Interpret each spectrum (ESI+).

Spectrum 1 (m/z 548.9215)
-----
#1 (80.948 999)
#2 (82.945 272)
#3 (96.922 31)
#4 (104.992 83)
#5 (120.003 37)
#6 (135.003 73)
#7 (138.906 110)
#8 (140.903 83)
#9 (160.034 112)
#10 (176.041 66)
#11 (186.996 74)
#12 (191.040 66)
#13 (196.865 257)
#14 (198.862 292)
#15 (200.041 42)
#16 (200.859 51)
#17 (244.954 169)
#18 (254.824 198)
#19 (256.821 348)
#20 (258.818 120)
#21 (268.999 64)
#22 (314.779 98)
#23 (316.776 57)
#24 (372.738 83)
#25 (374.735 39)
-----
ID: Reads as inorganic or metal-containing ion. Estimated probability 0.65.

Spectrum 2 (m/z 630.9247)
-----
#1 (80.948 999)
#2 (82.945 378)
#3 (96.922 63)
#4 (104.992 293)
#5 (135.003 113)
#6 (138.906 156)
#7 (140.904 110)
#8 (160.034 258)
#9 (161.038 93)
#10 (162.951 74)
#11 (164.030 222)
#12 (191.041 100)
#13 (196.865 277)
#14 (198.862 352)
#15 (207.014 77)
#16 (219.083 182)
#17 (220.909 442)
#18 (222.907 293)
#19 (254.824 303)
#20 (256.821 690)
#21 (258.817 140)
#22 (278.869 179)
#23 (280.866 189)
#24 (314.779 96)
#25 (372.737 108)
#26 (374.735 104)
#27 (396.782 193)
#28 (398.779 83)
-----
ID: Reads as inorganic or metal-containing ion. Estimated probability 0.65.

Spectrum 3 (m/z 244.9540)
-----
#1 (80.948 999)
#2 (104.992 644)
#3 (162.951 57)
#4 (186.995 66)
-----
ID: Reads as inorganic or metal-containing ion. Estimated probability 0.80.

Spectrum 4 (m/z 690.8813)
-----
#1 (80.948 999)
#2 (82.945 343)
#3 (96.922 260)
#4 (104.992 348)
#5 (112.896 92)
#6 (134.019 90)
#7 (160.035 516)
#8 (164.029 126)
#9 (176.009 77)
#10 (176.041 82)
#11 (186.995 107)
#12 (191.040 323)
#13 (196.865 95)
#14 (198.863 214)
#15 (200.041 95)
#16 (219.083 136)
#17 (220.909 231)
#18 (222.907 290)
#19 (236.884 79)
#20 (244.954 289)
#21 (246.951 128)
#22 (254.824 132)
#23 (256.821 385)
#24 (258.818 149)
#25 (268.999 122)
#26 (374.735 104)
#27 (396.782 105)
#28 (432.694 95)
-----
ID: Reads as inorganic or metal-containing ion. Estimated probability 0.65.

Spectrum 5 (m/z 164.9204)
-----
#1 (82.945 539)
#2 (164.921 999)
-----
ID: Reads as inorganic or metal-containing ion. Estimated probability 0.65.

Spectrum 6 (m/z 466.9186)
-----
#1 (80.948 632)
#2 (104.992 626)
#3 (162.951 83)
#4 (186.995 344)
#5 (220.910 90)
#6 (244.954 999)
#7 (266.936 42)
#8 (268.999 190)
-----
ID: Reads as salt cluster ion (C8H12O8Cl2Na7+). Estimated probability 0.94.

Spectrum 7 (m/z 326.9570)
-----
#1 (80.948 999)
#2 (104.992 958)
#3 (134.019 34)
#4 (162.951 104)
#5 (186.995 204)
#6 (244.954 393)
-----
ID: Reads as salt cluster ion (C6H9O6ClNa5+). Estimated probability 0.95.

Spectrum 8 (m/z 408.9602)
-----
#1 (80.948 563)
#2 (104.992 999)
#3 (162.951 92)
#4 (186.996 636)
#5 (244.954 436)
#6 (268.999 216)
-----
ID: Reads as salt cluster ion (C8H12O8ClNa6+). Estimated probability 0.95.
